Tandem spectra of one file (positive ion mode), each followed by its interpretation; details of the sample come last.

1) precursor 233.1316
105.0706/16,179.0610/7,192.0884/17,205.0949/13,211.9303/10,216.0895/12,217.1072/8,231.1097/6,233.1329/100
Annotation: Composition C18H17+; not identified further. This scan alone may not settle the call. Retention time: 246 s.

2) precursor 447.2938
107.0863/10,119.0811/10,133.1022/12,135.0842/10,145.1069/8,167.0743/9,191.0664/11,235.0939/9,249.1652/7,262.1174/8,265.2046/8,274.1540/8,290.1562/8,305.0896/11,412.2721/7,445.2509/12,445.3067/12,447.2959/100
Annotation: Ion formula probably C21H44NaO8+. This ion alone may not settle the call. Retention time: 247 s.

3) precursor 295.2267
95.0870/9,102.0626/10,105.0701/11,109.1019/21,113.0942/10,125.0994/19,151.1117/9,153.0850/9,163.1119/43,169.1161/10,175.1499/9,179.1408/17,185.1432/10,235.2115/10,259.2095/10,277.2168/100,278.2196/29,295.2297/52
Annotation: Losses from the precursor: H2O to 277.2168. Formula candidates: C18H31O3+ (score 0.90, explains 35%). If right, neutral C18H30O3, [M+H]+. If C18H31O3+: fragment formulas: 277.2168 C18H29O2+, 163.1119 C11H15O+, 151.1117 C10H15O+, 109.1019 C8H13+, 105.0701 C8H9+. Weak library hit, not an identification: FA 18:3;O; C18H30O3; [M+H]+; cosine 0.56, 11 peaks. Retention time: 249 s.

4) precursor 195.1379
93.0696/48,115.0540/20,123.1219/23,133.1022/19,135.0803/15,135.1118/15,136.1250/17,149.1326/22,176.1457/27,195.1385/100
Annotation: C12H19O2+; most likely C12H18O2 as [M+H]+. No structure assigned. Confidence 0.79. Retention time: 250 s.
Peak formulas, by exact mass: 93.0696: C7H9+; 115.0540: C9H7+; 133.1022: C10H13+; 135.0803: C9H11O+; 149.1326: C11H17+; 195.1385: C12H19O2+ (precursor)
Possible structures for C12H18O2 [M+H]+ (probability): 0.20 C=C1C(OC(C)=O)CC2(C(C)C)CC12; 0.04 3-(6,6-dimethyl-2-bicyclo[3.1.1]hept-2-enyl)propanoic acid, CC1(C)C2CC=C(CCC(=O)O)C1C2; 0.04 C=C1CC(OC(C)=O)C2(C(C)C)CC12; 0.72 other

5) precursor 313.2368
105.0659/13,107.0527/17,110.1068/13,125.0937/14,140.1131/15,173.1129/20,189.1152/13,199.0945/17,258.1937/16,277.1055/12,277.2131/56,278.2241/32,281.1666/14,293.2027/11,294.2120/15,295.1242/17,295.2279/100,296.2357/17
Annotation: C18H33O4+; most likely C18H32O4 as [M+H]+. No structure assigned. Retention time: 250 s.

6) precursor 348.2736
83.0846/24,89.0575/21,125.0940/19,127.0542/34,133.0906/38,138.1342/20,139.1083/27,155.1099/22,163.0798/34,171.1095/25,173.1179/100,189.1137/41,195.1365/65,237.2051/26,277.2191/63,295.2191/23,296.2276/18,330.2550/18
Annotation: Ion formula probably C18H38NO5+. Some main peaks are unassigned, so the spectrum may be mixed. Retention time: 251 s.

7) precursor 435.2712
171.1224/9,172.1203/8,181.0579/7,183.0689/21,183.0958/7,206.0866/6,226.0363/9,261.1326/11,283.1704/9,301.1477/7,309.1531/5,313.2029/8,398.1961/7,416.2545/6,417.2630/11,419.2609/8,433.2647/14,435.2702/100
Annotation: Ion formula probably C25H39O6+. This scan alone may not settle the call. Retention time: 253 s.

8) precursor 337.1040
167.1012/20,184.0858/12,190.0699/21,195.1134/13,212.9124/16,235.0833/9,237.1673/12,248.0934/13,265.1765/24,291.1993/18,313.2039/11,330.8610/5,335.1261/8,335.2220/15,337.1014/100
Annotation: Ion formula probably C18H18NaO5+. This ion alone may not settle the call. Retention time: 255 s.

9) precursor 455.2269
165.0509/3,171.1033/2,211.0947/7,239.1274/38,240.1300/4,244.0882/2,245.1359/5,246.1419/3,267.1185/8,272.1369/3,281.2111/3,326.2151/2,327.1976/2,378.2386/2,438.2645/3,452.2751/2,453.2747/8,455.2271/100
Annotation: Ion formula probably C21H36NaO9+. Retention time: 258 s.
Peak formulas, by exact mass: 165.0509: C7H10NaO3+; 239.1274: C13H19O4+; 267.1185: C12H20NaO5+; 281.2111: C17H29O3+; 455.2271: C21H36NaO9+ (precursor)

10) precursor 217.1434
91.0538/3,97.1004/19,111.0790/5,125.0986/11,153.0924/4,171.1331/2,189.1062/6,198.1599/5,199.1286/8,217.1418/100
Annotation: Composition C11H21O4+; not identified further. This scan alone may not settle the call. Retention time: 259 s.

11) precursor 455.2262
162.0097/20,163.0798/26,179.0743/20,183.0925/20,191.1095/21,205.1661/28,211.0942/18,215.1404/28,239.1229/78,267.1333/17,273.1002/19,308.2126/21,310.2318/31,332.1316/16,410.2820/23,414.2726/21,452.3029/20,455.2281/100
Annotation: Ion formula probably C21H36NaO9+. This ion alone may not settle the call. Some main peaks are unassigned, so the spectrum may be mixed. Retention time: 259 s.

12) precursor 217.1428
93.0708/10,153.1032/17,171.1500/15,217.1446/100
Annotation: Composition C11H21O4+; not identified further. This scan alone may not settle the call. Retention time: 260 s.

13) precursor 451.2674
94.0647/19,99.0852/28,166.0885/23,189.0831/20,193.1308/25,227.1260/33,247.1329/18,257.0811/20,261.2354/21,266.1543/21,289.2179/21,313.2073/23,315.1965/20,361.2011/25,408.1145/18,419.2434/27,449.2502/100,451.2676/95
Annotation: Losses from the precursor: CH4O to 419.2434. Low-mass fragments fit 94.0647 C6H8N+. No confident formula. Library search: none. Retention time: 261 s.

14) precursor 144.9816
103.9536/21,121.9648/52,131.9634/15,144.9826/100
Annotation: Reads as inorganic or metal-containing ion. Confidence 0.80. Retention time: 264 s.

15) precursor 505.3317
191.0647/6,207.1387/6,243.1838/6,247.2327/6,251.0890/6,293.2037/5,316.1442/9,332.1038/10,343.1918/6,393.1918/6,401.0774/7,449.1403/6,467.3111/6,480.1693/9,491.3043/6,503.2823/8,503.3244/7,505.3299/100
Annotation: Ion formula probably C24H50NaO9+. This ion alone may not settle the call. Retention time: 264 s.

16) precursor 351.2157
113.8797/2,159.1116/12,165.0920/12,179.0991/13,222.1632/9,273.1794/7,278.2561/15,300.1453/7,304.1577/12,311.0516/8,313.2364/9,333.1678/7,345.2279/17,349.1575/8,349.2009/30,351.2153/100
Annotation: Composition C20H31O5+; not identified further. This scan alone may not settle the call. Retention time: 268 s.

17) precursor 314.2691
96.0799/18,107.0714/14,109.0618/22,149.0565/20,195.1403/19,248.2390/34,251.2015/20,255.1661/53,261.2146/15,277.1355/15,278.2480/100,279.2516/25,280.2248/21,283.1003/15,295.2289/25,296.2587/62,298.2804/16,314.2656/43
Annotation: Composition C18H36NO3+; not identified further. Retention time: 271 s.

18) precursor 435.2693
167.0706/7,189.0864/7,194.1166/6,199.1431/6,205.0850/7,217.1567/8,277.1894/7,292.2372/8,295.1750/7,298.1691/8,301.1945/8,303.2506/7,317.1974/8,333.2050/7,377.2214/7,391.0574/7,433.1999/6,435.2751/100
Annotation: Ion formula probably C25H39O6+. This scan alone may not settle the call. Retention time: 273 s.

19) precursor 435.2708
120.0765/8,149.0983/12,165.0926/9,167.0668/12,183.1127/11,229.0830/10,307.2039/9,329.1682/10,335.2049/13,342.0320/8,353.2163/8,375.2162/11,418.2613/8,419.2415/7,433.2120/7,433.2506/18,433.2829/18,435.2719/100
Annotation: Ion formula probably C25H39O6+. This scan alone may not settle the call. Retention time: 273 s.

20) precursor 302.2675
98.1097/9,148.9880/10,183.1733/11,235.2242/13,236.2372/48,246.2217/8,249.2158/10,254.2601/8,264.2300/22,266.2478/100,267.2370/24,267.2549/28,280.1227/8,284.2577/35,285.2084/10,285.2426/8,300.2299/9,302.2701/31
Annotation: Tentatively the lipid SPB 17:1;O3 (C17H35NO3, [M+H]+). Confidence 0.63. Retention time: 274 s.
Peak formulas, by exact mass: 183.1733: C12H23O+; 236.2372: C16H30N+; 266.2478: C17H32NO+; 284.2577: C17H34NO2+; 285.2426: C17H33O3+; 302.2701: C17H36NO3+ (precursor)

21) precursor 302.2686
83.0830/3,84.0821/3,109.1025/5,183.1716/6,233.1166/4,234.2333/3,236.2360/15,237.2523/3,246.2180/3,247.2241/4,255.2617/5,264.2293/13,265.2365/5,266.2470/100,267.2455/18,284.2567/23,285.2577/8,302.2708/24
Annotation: Ion formula probably C17H36NO3+. This scan alone may not settle the call. Confidence 0.84. Retention time: 276 s.
Peak formulas, by exact mass: 236.2360: C16H30N+; 266.2470: C17H32NO+; 284.2567: C17H34NO2+; 302.2708: C17H36NO3+ (precursor)

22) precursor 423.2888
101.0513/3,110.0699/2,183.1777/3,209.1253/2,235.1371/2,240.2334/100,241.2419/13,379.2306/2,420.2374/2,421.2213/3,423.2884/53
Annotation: [M+H]+ of C20H42N2O5S; probably CCCCCCCCCCCC(=O)NCCC[N+](C)(C)CC(O)CS(=O)(=O)[O-] or a near isomer. Confidence 0.79. Retention time: 277 s.
Peak formulas, by exact mass: 240.2334: C15H30NO+; 423.2884: C20H43N2O5S+ (precursor)
Possible structures for C20H42N2O5S [M+H]+ (probability): 0.79 CCCCCCCCCCCC(=O)NCCC[N+](C)(C)CC(O)CS(=O)(=O)[O-]; 0.21 other

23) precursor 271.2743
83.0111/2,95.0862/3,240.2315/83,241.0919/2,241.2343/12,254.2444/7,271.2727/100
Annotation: Tentatively putrescine-C12:0, CCCCCCCCCCCC(=O)NCCCCN or a related isomer (C16H34N2O, [M+H]+). This scan alone may not settle the call. Confidence 0.52. Retention time: 278 s.
Peak formulas, by exact mass: 240.2315: C15H30NO+; 271.2727: C16H35N2O+ (precursor)

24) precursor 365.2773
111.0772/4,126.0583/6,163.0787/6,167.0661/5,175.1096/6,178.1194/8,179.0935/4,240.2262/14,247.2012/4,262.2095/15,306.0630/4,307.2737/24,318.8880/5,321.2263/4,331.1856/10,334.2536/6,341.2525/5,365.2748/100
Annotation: Lauramidopropyl betaine, CCCCCCCCCCCC(=O)NCCC[N+](C)(C)CC(=O)[O-] or a close isomer (C19H38N2O3, [M+Na]+). Retention time: 279 s.

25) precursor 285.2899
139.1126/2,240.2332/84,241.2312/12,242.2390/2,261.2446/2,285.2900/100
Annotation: C17H37N2O+; most likely C17H36N2O as [M+H]+. No structure assigned. This scan alone may not settle the call. Confidence 0.85. Retention time: 281 s.
Peak formulas, by exact mass: 240.2332: C15H30NO+; 285.2900: C17H37N2O+ (precursor)
Possible structures for C17H36N2O [M+H]+ (probability): 0.09 N-[3-(Dimethylamino)propyl]dodecanamide, CCCCCCCCCCCC(=O)NCCCN(C)C; 0.04 N-[2-(dimethylamino)ethyl]tridecanamide, CCCCCCCCCCCCC(=O)NCCN(C)C; 0.03 N-[3-(ethylamino)propyl]dodecanamide, CCCCCCCCCCCC(=O)NCCCNCC; 0.84 other

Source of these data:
Organism or sample type: Homo sapiens
Acquired on: maXis
Preparation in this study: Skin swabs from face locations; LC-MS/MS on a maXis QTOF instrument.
Treatment: Colgate facial cleanser
Material: facial skin swab
Time: day 14, 0 hours after use
Title: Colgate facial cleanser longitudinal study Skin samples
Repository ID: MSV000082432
